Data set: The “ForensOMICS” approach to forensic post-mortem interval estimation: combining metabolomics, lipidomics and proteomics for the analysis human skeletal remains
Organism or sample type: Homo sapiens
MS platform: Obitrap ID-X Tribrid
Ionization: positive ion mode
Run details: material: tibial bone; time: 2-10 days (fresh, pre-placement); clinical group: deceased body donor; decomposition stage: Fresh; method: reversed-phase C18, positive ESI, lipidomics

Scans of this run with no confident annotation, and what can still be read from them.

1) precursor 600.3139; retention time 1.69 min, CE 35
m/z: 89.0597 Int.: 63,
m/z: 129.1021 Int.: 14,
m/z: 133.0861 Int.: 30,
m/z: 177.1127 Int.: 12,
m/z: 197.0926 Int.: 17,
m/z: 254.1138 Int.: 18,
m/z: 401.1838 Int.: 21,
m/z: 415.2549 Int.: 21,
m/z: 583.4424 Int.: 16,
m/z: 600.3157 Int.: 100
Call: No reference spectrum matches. Formula: undetermined. Fragments with one fitting formula: 129.1021 C6H13N2O+, 89.0597 C4H9O2+. Often a marker: 89.0597 (polyethylene glycol unit); isomers are possible. The spectrum may be mixed.

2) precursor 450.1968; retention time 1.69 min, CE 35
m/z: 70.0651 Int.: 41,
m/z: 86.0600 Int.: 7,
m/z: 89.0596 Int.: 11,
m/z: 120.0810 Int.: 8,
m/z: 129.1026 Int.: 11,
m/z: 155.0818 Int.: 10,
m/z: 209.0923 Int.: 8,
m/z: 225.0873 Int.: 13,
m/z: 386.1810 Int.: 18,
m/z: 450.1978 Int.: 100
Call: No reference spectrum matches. Formula: undetermined. Precursor loses CH2O2 + H2O to 386.1810. Fragments with one fitting formula: 129.1026 C6H13N2O+, 89.0596 C4H9O2+, 70.0651 C4H8N+. Often a marker: 89.0596 (polyethylene glycol unit), 70.0651 (proline immonium); isomers are possible. The spectrum may be mixed.

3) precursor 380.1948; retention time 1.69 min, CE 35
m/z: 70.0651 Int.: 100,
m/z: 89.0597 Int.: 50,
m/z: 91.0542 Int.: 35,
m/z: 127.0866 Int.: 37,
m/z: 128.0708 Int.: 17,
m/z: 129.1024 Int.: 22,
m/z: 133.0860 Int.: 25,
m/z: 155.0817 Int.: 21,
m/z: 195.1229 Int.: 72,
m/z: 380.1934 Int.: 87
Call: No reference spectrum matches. Formula: undetermined. Fragments with one fitting formula: 127.0866 C6H11N2O+, 89.0597 C4H9O2+, 70.0651 C4H8N+. Often a marker: 89.0597 (polyethylene glycol unit), 70.0651 (proline immonium); isomers are possible. The spectrum may be mixed.

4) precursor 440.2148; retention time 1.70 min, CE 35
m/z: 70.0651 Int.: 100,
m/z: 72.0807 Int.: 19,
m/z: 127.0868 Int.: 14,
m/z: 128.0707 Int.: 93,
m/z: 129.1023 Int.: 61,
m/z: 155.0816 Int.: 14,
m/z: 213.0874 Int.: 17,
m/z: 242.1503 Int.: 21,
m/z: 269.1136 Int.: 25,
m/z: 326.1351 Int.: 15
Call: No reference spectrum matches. Candidate ion formulas, none certain: C19H30N5O7+ (100% of fragment height). Top candidate: [M+H]+ of C19H29N5O7. If C19H30N5O7+: fragment formulas: 269.1136 C12H17N2O5+, 129.1023 C6H13N2O+, 128.0707 C6H10NO2+, 70.0651 C4H8N+.

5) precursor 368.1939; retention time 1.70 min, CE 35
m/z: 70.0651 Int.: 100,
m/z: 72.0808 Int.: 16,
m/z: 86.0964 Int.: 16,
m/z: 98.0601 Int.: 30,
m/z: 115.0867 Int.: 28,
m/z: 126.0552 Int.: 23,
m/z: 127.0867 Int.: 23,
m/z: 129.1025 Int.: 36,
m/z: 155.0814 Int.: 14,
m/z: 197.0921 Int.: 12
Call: Fragments: 129.1025 C6H13N2O+, 127.0867 C6H11N2O+, 126.0552 C6H8NO2+, 115.0867 C5H11N2O+, 98.0601 C5H8NO+, 70.0651 C4H8N+. Ion C16H26N5O5+, likely [M+H]+ of C16H25N5O5; structure open. Class: Polypeptides. Confidence 0.89.
Ranked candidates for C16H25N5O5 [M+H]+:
CC(NC(=O)C1CCCN1C=O)C(=O)NCC(=O)N1CCCC1C(N)=O (in silico) 0.20
something else 0.80

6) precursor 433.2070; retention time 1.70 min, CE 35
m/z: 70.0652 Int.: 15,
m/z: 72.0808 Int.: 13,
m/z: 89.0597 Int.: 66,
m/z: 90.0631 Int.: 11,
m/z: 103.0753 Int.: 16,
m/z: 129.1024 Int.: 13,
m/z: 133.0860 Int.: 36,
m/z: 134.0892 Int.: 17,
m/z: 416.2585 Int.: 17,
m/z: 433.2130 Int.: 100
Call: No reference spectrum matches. Formula: undetermined. Fragments with one fitting formula: 103.0753 C5H11O2+, 89.0597 C4H9O2+, 70.0652 C4H8N+. Often a marker: 89.0597 (polyethylene glycol unit), 70.0652 (proline immonium); isomers are possible.

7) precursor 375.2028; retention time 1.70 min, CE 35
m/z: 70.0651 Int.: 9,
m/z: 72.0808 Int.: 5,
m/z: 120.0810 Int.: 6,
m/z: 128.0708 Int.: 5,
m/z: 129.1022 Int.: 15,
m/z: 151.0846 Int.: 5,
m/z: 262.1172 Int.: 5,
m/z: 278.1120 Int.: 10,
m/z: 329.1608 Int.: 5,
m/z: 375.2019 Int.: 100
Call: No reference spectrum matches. Formula: undetermined. Precursor loses C2H6O to 329.1608. Fragments with one fitting formula: 129.1022 C6H13N2O+, 120.0810 C8H10N+, 70.0651 C4H8N+. Often a marker: 120.0810 (phenylalanine immonium), 70.0651 (proline immonium); isomers are possible. The spectrum may be mixed.

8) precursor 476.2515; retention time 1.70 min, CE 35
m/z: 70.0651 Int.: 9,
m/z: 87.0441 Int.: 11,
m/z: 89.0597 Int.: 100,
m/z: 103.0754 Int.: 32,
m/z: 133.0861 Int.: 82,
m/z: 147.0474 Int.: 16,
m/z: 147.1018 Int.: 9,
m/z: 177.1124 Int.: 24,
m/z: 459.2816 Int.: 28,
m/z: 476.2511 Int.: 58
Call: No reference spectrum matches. Formula: undetermined. Fragments with one fitting formula: 103.0754 C5H11O2+, 89.0597 C4H9O2+, 87.0441 C4H7O2+. Often a marker: 89.0597 (polyethylene glycol unit); isomers are possible. The spectrum may be mixed.
